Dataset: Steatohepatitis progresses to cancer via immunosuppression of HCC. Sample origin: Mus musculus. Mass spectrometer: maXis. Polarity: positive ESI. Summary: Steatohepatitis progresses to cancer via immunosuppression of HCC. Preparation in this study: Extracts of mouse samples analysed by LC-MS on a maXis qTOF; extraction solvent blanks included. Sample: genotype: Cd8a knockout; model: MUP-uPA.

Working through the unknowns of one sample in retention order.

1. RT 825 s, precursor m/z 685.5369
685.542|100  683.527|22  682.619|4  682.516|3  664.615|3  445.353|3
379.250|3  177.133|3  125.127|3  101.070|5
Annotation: No annotation.

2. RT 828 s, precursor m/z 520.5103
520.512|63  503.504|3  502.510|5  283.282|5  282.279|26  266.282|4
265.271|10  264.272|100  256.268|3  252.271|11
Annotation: Composition C34H66NO2+; not identified further. A better scan would help confirm this. Some main peaks are unassigned, so the spectrum may be mixed.

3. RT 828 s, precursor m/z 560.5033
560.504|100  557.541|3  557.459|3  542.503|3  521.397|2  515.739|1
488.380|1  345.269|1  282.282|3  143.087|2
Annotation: Composition C36H66NO3+; not identified further. A better scan would help confirm this.

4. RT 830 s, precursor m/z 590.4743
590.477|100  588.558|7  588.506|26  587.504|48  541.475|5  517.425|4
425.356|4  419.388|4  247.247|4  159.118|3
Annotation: Tentative composition C34H65NNaO5+. Another ion of the same compound would help confirm this.

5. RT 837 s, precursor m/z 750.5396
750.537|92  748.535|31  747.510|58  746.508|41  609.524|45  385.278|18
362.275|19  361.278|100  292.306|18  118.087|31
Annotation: Precursor loses C2H8NO4P to 609.524. Low-mass fragments fit 118.087 C5H12NO2+.

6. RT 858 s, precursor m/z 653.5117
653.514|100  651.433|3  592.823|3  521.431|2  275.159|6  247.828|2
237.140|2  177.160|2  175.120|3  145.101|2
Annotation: Tentative composition C40H70NaO5+. Another ion of the same compound would help confirm this.

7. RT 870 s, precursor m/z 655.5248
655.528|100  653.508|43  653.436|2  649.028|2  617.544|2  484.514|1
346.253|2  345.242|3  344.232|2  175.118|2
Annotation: Tentative composition C40H72NaO5+. A better scan would help confirm this.

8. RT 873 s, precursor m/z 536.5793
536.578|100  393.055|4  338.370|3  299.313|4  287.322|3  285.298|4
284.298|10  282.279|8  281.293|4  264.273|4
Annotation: Tentative composition C36H74NO+.

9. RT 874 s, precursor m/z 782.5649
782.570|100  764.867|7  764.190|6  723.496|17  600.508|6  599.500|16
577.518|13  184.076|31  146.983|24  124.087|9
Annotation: Tentative composition C42H82NNaO8P+. Likely class: Glycerophospholipids. Estimated probability 0.58.
Annotated peaks: m/z 782.570 C42H82NNaO8P+ precursor; m/z 723.496 C39H73NaO8P+ (loss of C3H9N); m/z 600.508 C33H72NNaO4P+; m/z 146.983 C2H5NaO4P+

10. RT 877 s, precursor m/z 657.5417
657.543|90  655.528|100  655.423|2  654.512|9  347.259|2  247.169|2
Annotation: Composition C40H74NaO5+; not identified further.

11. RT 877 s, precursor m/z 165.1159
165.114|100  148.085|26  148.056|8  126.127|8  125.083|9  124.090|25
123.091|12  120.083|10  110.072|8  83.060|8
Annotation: Tentative composition C8H13N4+.

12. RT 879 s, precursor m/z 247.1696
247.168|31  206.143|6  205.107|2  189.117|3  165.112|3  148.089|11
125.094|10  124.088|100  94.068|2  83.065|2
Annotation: Composition C12H19N6+; not identified further. A better scan would help confirm this. Estimated probability 0.92.
Annotated peaks: m/z 247.168 C12H19N6+ precursor; m/z 148.089 C8H10N3+ (loss of C4H9N3); m/z 124.088 C6H10N3+

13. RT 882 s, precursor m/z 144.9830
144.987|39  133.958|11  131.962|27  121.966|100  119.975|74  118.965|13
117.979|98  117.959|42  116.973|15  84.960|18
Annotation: Reads as inorganic or metal-containing ion. Estimated probability 0.80.

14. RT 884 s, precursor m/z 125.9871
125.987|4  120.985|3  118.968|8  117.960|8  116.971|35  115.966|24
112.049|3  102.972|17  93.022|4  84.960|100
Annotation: Reads as inorganic or metal-containing ion. Estimated probability 0.80.

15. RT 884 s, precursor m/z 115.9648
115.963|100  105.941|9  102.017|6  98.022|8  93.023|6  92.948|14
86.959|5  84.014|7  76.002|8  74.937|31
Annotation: Reads as inorganic or metal-containing ion. A better scan would help confirm this. Estimated probability 0.68.

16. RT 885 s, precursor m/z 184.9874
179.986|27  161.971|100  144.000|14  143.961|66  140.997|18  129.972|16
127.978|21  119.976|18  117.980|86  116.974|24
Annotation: Reads as inorganic or metal-containing ion. Estimated probability 0.80.

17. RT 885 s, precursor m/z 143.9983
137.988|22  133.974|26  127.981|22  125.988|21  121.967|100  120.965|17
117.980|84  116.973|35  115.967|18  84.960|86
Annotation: Reads as inorganic or metal-containing ion. Estimated probability 0.80.

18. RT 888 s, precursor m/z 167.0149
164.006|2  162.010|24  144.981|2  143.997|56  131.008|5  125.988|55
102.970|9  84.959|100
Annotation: Reads as manganese adduct ion (MnC6H10NO+). Estimated probability 0.63.

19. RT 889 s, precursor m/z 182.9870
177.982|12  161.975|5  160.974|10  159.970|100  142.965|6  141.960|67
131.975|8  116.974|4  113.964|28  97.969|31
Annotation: Reads as inorganic or metal-containing ion. Estimated probability 0.80.

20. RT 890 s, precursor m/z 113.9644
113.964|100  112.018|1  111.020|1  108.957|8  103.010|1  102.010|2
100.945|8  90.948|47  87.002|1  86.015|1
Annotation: Reads as inorganic or metal-containing ion. Estimated probability 0.80.

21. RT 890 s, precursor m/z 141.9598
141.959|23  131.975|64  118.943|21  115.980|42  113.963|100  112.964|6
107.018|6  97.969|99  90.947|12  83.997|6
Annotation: Reads as inorganic or metal-containing ion. Estimated probability 0.80.

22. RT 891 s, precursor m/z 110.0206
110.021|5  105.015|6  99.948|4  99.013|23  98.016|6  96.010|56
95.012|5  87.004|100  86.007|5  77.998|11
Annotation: Reads as magnesium adduct ion (MgC2H7O2Na+). A better scan would help confirm this. Estimated probability 0.80.

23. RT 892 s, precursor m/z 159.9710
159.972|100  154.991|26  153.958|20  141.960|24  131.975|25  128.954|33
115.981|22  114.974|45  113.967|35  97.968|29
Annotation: Reads as inorganic or metal-containing ion. Estimated probability 0.80.

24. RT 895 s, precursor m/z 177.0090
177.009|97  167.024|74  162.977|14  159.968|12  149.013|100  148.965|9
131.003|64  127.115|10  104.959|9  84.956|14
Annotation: Reads as metal adduct ion. A better scan would help confirm this. Estimated probability 0.95.

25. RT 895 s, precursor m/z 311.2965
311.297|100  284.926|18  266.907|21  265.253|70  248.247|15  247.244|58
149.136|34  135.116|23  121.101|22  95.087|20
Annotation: Likely formula C20H38O2 ([M+H]+, ion C20H39O2+).

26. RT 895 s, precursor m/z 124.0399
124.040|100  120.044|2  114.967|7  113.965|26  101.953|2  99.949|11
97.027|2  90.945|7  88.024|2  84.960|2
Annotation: Reads as inorganic or metal-containing ion. Estimated probability 0.80.

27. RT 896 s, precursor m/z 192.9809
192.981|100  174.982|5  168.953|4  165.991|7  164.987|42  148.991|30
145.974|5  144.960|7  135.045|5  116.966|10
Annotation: Reads as inorganic or metal-containing ion. A better scan would help confirm this. Estimated probability 0.78.

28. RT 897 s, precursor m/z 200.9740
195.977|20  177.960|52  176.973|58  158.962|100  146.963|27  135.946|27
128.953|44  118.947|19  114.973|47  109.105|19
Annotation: Reads as inorganic or metal-containing ion. Estimated probability 0.80.

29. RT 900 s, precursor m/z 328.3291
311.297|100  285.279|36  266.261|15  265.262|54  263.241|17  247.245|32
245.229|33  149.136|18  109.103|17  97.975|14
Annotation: Low-mass fragments fit 109.103 C8H13+.

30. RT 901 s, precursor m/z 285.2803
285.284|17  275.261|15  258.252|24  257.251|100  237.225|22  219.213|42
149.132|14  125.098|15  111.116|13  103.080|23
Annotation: Composition C18H37O2+; not identified further. A better scan would help confirm this. Some main peaks are unassigned, so the spectrum may be mixed.
